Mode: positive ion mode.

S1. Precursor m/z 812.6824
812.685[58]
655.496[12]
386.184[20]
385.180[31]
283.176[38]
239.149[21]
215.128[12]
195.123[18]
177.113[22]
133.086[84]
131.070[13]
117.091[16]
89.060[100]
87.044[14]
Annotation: By mass alone: 131.070 C6H11O3+, 117.091 C6H13O2+, 89.060 C4H9O2+, 87.044 C4H7O2+. Commonly read as 89.060 (polyethylene glycol unit), though other structures fit. It comes off at 13.8 min.

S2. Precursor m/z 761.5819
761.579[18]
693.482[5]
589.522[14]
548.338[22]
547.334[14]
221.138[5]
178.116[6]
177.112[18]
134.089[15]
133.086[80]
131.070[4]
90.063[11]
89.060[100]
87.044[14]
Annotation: C38H82NO13+; most likely C38H78O13 as [M+NH4]+. No structure assigned. The selected precursor is its M+1 isotope peak. It comes off at 13.8 min.

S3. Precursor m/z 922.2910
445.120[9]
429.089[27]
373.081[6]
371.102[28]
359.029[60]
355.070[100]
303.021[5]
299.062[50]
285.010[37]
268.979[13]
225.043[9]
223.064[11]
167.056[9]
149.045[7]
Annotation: Reads as siloxane background ion. It comes off at 13.8 min.

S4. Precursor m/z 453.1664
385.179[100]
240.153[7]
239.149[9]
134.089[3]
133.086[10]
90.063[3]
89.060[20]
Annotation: By mass alone: 89.060 C4H9O2+. Commonly read as 89.060 (polyethylene glycol unit), though other structures fit. Tentative formulas, best first: C22H30O8P+ 0.11; C19H30N2NaO7S+ 0.09. It comes off at 13.9 min.

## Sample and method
Source: Escherichia coli
MS platform: Orbitrap ID-X
Run details: extract: XAD resin; method: Orbitrap ID-X LC-MS/MS
Project: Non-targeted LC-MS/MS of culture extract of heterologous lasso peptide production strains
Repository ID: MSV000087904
